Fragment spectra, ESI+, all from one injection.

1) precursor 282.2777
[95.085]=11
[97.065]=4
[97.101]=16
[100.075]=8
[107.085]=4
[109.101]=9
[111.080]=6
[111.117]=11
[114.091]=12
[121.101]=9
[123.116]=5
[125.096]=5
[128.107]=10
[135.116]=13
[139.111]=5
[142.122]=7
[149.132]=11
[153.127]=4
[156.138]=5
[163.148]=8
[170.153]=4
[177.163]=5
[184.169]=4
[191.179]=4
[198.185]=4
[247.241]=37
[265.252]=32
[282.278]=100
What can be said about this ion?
A weak lead: FA 18:1 amide, C18H35NO, [M+H]+. RT = 25.9 min.
Peak formulas, by exact mass: 95.085 = C7H11+ | 97.065 = C6H9O+ | 97.101 = C7H13+ | 100.075 = C5H10NO+ | 107.085 = C8H11+ | 109.101 = C8H13+ | 111.080 = C7H11O+ | 111.117 = C8H15+ | 114.091 = C6H12NO+ | 121.101 = C9H13+ | 123.116 = C9H15+ | 125.096 = C8H13O+ | 128.107 = C7H14NO+ | 135.116 = C10H15+ | 139.111 = C9H15O+ | 142.122 = C8H16NO+ | 149.132 = C11H17+ | 153.127 = C10H17O+ | 156.138 = C9H18NO+ | 170.153 = C10H20NO+ | 184.169 = C11H22NO+ | 198.185 = C12H24NO+ | 247.241 = C18H31+ | 265.252 = C18H33O+ | 282.278 = C18H36NO+ precursor

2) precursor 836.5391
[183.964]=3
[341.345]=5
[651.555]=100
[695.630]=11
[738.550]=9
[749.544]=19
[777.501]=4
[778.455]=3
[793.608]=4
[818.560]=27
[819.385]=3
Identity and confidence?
Best ion formula, uncertain: C46H79NO10P+. RT = 25.9 min.
Peak formulas, by exact mass: 651.555 = C40H75O6+ | 749.544 = C44H78O7P+

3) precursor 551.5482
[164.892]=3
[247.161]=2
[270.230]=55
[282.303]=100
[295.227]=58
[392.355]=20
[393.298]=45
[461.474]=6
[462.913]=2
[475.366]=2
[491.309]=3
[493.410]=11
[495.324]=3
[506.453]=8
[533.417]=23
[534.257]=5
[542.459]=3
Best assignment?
Best ion formula, uncertain: C35H71N2O2+. A better scan would help confirm this. RT = 26.0 min

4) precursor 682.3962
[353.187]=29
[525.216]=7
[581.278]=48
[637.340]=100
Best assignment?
Precursor loses C2H7N to 637.340. RT = 26.0 min

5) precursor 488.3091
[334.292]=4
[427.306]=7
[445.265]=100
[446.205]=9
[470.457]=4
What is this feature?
Best ion formula, uncertain: C23H48NNaO6P+. RT = 26.2 min

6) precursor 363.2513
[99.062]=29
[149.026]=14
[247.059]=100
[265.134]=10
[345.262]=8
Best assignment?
Best ion formula, uncertain: C22H35O4+. A better scan would help confirm this. Some main peaks are unassigned, so the spectrum may be mixed. RT = 26.2 min

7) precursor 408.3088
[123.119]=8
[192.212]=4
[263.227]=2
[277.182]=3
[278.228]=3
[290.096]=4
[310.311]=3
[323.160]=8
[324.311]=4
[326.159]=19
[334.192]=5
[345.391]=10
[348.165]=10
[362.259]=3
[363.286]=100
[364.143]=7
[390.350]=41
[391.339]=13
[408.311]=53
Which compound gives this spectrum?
Best ion formula, uncertain: C24H42NO4+. A better scan would help confirm this. Some main peaks are unassigned, so the spectrum may be mixed. RT = 26.3 min

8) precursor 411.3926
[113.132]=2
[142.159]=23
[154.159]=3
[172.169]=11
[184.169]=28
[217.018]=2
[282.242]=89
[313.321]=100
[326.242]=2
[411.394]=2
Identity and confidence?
Ion C25H51N2O2+, likely [M+H]+ of C25H50N2O2; structure open. RT = 26.3 min.
Peak formulas, by exact mass: 142.159 = C9H20N+ | 172.169 = C10H22NO+ | 184.169 = C11H22NO+ | 282.242 = C17H32NO2+ | 313.321 = C19H41N2O+ | 411.394 = C25H51N2O2+ precursor

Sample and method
Species: Mus musculus
Acquired on: LTQ Orbitrap Velos
Study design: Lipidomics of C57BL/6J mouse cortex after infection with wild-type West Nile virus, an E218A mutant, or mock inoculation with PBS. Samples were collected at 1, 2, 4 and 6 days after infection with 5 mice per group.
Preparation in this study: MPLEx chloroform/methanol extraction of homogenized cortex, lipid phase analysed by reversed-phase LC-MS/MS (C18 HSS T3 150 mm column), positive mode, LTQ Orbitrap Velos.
Time: 1 days
Strain: C57BL/6J
Treatment: West Nile virus E218A mutant
Method: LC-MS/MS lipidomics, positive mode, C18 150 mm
Material: brain cortex
Extract: MPLEx chloroform/methanol, lipid phase
Title: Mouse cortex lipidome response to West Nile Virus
